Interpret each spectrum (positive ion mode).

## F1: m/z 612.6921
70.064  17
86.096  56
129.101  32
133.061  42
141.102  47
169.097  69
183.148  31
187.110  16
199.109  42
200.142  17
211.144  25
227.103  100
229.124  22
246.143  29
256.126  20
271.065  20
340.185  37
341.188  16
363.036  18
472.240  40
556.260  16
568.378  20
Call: Fragments with one fitting formula: 86.096 C5H12N+, 70.064 C4H8N+. Possible markers: 86.096 (leucine or isoleucine immonium), 70.064 (proline immonium). Eluted at 4.0 min.

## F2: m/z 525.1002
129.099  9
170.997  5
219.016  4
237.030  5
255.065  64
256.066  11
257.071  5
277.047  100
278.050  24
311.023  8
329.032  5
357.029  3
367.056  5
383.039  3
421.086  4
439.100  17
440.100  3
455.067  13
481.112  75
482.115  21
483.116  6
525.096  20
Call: Mass differences fit C3H2O3 to 439.100. [M+Na]+ of C24H22O12; probably Malonyldaidzin, O=C(O)CC(=O)OCC1OC(Oc2ccc3c(=O)c(-c4ccc(O)cc4)coc3c2)C(O)C(O)C1O or a near isomer. Eluted at 4.0 min.
Ranked candidates for C24H22O12 [M+Na]+: Malonyldaidzin, O=C(O)CC(=O)OCC1OC(Oc2ccc3c(=O)c(-c4ccc(O)cc4)coc3c2)C(O)C(O)C1O: 0.43; O=C(O)CC(=O)OCC1OC(Oc2cc(O)c3c(=O)c(-c4ccccc4)coc3c2)C(O)C(O)C1O: 0.07; something else: 0.50

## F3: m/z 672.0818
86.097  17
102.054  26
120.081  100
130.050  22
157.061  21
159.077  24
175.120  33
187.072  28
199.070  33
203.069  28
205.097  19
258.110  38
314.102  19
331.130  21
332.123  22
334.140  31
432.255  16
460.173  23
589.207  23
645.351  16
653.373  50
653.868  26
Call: Fragments with one fitting formula: 157.061 C6H9N2O3+, 130.050 C5H8NO3+, 120.081 C8H10N+, 102.054 C4H8NO2+, 86.097 C5H12N+. Possible markers: 120.081 (phenylalanine immonium), 86.097 (leucine or isoleucine immonium). Eluted at 4.2 min.

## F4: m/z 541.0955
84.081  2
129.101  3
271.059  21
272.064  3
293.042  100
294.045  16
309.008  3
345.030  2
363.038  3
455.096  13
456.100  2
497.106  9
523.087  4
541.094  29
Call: Mass differences fit C3H2O3 to 455.096. [M+Na]+ of C24H22O13; probably Malonylgenistin, O=C(O)CC(=O)OCC1OC(Oc2cc(O)c3c(=O)c(-c4ccc(O)cc4)coc3c2)C(O)C(O)C1O or a near isomer. Eluted at 4.3 min.
Ranked candidates for C24H22O13 [M+Na]+: Malonylgenistin, O=C(O)CC(=O)OCC1OC(Oc2cc(O)c3c(=O)c(-c4ccc(O)cc4)coc3c2)C(O)C(O)C1O: 0.23; O=C(O)CC(=O)OCC1OC(Oc2cc(O)c3c(=O)cc(-c4ccc(O)cc4)oc3c2)C(O)C(O)C1O: 0.16; something else: 0.61

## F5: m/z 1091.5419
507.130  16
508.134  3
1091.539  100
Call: Tentatively Soyasaponin bg, CC1=C(O)C(=O)CC(OC2CC(C)(C)CC3C4=CCC5C6(C)CCC(OC7OC(C(=O)O)C(O)C(O)C7OC7OC(CO)C(O)C(O)C7OC7OC(C)C(O)C(O)C7O)C(C)(CO)C6CCC5(C)C4(C)CCC23C)O1 or a related isomer (C54H84O21, [M+Na]+). Likely class: Prenol lipids. A better scan would help confirm this. Eluted at 6.0 min.
Ranked candidates for C54H84O21 [M+Na]+: Soyasaponin bg, CC1=C(O)C(=O)CC(OC2CC(C)(C)CC3C4=CCC5C6(C)CCC(OC7OC(C(=O)O)C(O)C(O)C7OC7OC(CO)C(O)C(O)C7OC7OC(C)C(O)C(O)C7O)C(C)(CO)C6CCC5(C)C4(C)CCC23C)O1: 0.69; something else: 0.31

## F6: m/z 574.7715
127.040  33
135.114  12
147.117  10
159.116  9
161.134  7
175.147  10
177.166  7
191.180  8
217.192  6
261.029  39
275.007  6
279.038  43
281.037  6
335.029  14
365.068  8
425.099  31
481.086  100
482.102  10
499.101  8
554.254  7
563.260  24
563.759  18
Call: Fragments with one fitting formula: 159.116 C12H15+, 147.117 C11H15+. Eluted at 6.0 min.

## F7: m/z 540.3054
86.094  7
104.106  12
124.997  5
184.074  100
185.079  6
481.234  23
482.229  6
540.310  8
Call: Fragment formulas: 482.229 C22H38NNaO7P+, 481.234 C23H39NaO7P+, 104.106 C5H14NO+. Ion formula probably C26H48NNaO7P+. Eluted at 6.4 min.

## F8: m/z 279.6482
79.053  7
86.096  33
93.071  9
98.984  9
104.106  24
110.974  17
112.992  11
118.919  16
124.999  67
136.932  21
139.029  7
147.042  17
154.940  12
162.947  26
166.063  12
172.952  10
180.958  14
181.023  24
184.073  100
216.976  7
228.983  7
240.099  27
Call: No confident match or formula. Eluted at 6.6 min.

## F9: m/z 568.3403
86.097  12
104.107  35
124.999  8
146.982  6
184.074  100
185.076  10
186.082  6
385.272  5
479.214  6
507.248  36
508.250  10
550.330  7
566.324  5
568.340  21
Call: Assigned ions: 184.074 C5H15NO4P+, 124.999 C2H6O4P+, 104.107 C5H14NO+, 86.097 C5H12N+. Probably LPC 22:6, C30H50NO7P, as [M+H]+. Eluted at 6.7 min.

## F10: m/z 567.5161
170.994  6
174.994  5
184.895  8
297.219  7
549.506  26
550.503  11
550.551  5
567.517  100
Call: Likely inorganic or metal-containing ion. Eluted at 8.2 min.

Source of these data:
Organism listed for the study: Acinonyx jubatus
MS platform: maXis
Method: C18 positive ESI maXis
Material: Nebraska Special Beef meat diet
Dataset: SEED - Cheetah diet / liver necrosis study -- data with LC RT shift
